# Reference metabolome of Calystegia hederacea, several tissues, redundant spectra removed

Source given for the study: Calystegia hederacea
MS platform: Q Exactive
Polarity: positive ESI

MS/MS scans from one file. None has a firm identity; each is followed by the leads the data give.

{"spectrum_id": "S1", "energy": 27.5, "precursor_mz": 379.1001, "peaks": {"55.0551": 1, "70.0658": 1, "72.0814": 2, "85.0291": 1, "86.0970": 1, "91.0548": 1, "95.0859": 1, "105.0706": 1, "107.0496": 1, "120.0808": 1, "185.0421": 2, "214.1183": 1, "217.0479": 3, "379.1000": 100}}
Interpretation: Precursor loses C6H10O5 to 217.0479. Fragments with one fitting formula: 120.0808 C8H10N+, 107.0496 C7H7O+, 105.0706 C8H9+, 95.0859 C7H11+, 91.0548 C7H7+, 86.0970 C5H12N+, 85.0291 C4H5O2+, 72.0814 C4H10N+, 70.0658 C4H8N+. Commonly read as 120.0808 (phenylalanine immonium), 91.0548 (benzyl or tropylium), 86.0970 (leucine or isoleucine immonium), though other structures fit.

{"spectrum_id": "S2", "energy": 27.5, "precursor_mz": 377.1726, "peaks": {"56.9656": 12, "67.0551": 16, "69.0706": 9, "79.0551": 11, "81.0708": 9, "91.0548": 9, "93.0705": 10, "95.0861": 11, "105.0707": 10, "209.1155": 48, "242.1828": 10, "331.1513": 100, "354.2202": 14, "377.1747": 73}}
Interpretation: Best ion formula, uncertain: C22H26NaO4+.

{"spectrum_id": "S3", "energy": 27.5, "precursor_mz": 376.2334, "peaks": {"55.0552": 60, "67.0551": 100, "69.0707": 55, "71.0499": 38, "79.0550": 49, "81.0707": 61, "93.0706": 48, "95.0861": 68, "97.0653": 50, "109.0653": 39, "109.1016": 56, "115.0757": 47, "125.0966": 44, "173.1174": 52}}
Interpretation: Ion C18H34NO7+, likely [M+NH4]+ of C18H30O7; structure open.
Peak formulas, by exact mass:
173.1174: C9H17O3+
125.0966: C8H13O+
115.0757: C6H11O2+
109.1016: C8H13+
109.0653: C7H9O+
97.0653: C6H9O+
95.0861: C7H11+
93.0706: C7H9+
81.0707: C6H9+
79.0550: C6H7+
71.0499: C4H7O+
69.0707: C5H9+
67.0551: C5H7+
55.0552: C4H7+
